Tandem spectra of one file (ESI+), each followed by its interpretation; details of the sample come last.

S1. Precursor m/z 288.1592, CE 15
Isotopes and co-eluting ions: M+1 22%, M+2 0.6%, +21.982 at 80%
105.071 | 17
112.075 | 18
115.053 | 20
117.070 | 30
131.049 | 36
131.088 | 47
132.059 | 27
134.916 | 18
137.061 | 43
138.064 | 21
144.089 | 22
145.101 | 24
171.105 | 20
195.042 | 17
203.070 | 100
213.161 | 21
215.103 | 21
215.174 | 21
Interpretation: Composition C17H22NO3+; not identified further. Much of the strong signal is not assigned to this ion. It comes off at 7.1 min.

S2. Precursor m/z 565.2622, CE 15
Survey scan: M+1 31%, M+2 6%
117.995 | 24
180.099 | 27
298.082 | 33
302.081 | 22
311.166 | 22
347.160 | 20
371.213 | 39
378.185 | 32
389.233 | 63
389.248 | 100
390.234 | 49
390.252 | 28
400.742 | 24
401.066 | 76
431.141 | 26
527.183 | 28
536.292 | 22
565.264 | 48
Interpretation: Composition C27H42NaO11+; not identified further. This scan alone may not settle the call. It comes off at 5.9 min.

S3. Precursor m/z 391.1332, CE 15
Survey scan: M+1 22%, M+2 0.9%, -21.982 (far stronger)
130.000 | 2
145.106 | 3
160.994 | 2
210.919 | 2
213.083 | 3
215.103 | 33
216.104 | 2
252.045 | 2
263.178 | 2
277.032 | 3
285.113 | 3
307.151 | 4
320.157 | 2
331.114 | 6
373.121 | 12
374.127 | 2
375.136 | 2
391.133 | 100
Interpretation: Losses from the precursor: H2O to 373.121, C2H4O2 to 331.114, C6H8O6 to 215.103. No formula scored well. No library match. It comes off at 4.8 min.

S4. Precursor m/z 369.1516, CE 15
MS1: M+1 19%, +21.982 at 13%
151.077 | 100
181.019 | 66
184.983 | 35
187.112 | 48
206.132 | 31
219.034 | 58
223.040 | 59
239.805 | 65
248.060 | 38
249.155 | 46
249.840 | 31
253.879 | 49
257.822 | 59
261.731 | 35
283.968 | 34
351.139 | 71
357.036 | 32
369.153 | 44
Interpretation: Ion formula probably C16H26NaO8+. This scan alone may not settle the call. Much of the strong signal is not assigned to this ion. It comes off at 4.3 min.

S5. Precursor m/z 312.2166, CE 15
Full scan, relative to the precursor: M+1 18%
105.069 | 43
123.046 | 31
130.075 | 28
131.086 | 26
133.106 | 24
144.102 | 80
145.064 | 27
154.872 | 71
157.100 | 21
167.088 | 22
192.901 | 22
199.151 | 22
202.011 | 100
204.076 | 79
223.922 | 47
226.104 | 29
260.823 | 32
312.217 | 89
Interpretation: Ion formula probably C17H30NO4+. This scan alone may not settle the call. Much of the strong signal is not assigned to this ion. It comes off at 6.7 min.

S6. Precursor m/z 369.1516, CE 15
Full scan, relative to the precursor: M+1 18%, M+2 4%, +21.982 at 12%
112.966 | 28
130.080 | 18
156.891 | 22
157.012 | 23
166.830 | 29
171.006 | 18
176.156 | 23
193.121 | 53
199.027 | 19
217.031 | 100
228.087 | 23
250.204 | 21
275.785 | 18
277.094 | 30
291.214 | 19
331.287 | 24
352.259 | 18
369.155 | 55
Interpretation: Ion formula probably C16H26NaO8+. Much of the strong signal is not assigned to this ion. It comes off at 5.1 min.

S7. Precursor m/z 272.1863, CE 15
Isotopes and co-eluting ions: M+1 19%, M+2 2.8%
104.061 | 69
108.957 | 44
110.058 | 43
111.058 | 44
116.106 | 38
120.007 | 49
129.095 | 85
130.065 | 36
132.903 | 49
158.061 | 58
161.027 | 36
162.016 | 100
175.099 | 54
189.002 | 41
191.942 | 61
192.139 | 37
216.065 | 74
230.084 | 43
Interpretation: No formula scored well. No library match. It comes off at 3.8 min.

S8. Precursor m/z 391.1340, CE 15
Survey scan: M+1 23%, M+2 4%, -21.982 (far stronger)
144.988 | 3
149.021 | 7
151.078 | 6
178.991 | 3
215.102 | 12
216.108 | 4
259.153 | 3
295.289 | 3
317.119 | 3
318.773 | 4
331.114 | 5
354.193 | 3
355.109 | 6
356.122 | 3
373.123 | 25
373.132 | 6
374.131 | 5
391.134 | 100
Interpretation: Losses from the precursor: H2O to 373.123, C2H4O2 to 331.114, C6H8O6 to 215.102. No formula scored well. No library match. It comes off at 4.2 min.

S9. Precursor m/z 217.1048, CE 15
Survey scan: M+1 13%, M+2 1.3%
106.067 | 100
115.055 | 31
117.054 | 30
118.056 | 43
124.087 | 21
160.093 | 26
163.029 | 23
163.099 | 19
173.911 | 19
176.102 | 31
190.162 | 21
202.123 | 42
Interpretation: Fragments with one fitting formula: 117.054 C5H9O3+, 115.055 C9H7+. No formula scored well. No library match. It comes off at 9.3 min.

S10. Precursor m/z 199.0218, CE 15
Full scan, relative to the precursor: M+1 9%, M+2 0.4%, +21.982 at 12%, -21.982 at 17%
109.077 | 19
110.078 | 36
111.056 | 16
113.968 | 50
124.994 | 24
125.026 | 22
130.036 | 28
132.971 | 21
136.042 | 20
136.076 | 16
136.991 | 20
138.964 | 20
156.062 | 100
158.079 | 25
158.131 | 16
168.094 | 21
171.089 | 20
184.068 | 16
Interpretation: No formula scored well. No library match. It comes off at 1.2 min.

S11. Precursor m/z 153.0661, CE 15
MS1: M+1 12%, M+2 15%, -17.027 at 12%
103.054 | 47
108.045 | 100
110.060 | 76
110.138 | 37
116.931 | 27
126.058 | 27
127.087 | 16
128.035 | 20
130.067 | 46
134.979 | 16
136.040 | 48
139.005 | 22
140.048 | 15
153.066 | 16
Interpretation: Composition C7H9N2O2+; not identified further. Much of the strong signal is not assigned to this ion. It comes off at 1.6 min.

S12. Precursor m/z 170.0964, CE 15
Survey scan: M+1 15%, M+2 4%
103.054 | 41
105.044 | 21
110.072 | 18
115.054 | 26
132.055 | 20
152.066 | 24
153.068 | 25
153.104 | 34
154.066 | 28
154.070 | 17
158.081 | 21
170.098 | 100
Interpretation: Ion formula probably C12H12N+. It comes off at 9.3 min.

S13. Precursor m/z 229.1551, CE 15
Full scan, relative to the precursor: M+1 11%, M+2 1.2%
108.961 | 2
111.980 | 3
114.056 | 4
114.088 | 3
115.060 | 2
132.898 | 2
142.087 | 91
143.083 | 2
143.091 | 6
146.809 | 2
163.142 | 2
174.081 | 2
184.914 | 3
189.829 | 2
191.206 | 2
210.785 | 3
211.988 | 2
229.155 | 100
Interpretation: Tentatively Tmap, CC(C(=O)N1CCCC1C(=O)[O-])[N+](C)(C)C (C11H21N2O3, [M]+). This scan alone may not settle the call. Estimated probability 0.63. It comes off at 1.3 min.
Fragment ions: 229.155 = C11H21N2O3+ precursor | 142.087 = C7H12NO2+ loss of C4H9NO | 114.056 = C5H8NO2+ loss of C6H13NO
Ranked candidates for C11H20N2O3 [M]+: Tmap, CC(C(=O)N1CCCC1C(=O)[O-])[N+](C)(C)C 0.63 | something else 0.37

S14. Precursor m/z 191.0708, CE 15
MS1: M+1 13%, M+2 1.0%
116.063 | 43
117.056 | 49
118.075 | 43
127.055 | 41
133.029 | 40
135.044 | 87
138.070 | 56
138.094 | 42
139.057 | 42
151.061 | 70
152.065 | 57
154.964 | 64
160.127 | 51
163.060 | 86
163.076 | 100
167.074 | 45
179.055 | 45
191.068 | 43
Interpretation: Composition C11H11O3+; not identified further. This scan alone may not settle the call. Much of the strong signal is not assigned to this ion. It comes off at 3.0 min.

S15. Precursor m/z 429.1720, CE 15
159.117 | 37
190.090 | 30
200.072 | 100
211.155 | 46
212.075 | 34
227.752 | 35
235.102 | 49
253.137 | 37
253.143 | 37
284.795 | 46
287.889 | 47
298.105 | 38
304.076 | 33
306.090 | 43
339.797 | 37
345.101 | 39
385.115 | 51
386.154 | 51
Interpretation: Losses from the precursor: C6H8O6 to 253.143. No formula scored well. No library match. The spectrum may be mixed. It comes off at 4.9 min.

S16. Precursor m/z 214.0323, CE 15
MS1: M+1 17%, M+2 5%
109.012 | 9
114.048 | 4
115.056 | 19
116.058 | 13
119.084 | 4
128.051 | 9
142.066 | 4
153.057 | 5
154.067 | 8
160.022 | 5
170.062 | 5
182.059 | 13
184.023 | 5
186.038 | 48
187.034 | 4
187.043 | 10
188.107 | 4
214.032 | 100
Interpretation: Ion formula probably C12H8NOS+. Estimated probability 0.60. It comes off at 4.7 min.
Fragment ions: 214.032 = C12H8NOS+ precursor | 186.038 = C11H8NS+ loss of CO | 184.023 = C11H6NS+ loss of CH2O | 182.059 = C12H8NO+ loss of S | 160.022 = C9H6NS+ loss of C3H2O | 142.066 = C10H8N+ loss of C2OS | 128.051 = C9H6N+ loss of C3H2OS | 109.012 = C6H5S+ loss of C6H3NO

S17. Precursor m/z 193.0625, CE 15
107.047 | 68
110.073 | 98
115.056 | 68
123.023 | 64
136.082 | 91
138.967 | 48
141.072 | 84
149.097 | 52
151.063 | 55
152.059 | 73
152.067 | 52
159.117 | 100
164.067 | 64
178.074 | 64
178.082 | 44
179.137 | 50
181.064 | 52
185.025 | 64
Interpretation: Reads as multiply charged ion. This ion alone may not settle the call. Estimated probability 0.90. The spectrum may be mixed. It comes off at 4.5 min.

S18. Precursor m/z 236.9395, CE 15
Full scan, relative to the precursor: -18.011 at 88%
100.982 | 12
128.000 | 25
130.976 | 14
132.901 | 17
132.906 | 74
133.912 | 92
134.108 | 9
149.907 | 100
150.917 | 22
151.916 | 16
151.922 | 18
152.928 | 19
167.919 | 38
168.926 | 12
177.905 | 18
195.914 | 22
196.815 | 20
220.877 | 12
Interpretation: Reads as inorganic or metal-containing ion. This scan alone may not settle the call. Estimated probability 0.78. It comes off at 0.4 min.

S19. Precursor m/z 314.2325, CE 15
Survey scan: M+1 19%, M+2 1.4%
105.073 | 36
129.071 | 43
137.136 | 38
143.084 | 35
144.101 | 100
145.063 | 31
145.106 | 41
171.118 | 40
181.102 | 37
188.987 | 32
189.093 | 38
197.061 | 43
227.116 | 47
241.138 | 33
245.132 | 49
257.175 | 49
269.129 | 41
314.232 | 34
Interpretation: Ion formula probably C17H32NO4+. This scan alone may not settle the call. Much of the strong signal is not assigned to this ion. It comes off at 6.9 min.

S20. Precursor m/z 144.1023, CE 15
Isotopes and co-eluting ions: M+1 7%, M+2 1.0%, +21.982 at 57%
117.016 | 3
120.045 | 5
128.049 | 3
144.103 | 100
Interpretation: Ion formula probably C7H14NO2+. It comes off at 1.5 min.

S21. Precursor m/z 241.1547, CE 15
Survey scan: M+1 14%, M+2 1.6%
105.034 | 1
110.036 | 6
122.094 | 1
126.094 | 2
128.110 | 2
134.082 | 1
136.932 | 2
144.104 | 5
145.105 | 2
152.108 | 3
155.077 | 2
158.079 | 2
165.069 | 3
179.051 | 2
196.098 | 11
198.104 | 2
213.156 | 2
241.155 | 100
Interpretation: Ion formula probably C12H21N2O3+. This scan alone may not settle the call. It comes off at 1.1 min.

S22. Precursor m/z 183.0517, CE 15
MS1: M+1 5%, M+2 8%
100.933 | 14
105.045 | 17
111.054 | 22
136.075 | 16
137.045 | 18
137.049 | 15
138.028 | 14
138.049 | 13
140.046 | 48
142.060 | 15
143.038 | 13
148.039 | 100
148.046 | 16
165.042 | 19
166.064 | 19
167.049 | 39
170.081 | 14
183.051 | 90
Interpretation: Composition C6H7N4O3+; not identified further. This scan alone may not settle the call. It comes off at 1.5 min.

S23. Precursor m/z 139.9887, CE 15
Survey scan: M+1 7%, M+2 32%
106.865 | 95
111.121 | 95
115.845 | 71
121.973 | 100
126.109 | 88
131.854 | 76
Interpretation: Reads as inorganic or metal-containing ion. This scan alone may not settle the call. Estimated probability 0.78. It comes off at 7.8 min.

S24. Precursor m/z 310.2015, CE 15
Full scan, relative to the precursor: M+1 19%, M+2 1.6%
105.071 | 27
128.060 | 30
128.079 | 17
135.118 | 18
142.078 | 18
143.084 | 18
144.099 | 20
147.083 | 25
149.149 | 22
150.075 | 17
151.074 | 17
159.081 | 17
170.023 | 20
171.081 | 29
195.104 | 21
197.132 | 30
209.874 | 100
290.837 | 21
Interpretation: Ion formula probably C17H28NO4+. Much of the strong signal is not assigned to this ion. It comes off at 5.9 min.

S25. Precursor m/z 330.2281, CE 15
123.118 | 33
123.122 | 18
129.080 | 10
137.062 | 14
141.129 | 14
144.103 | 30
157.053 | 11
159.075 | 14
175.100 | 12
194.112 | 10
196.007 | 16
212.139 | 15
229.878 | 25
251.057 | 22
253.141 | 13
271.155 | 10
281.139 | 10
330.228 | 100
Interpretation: Ion formula probably C17H32NO5+. This scan alone may not settle the call. It comes off at 5.1 min.

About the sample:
Acquired on: Waters SYNAPT G2-S
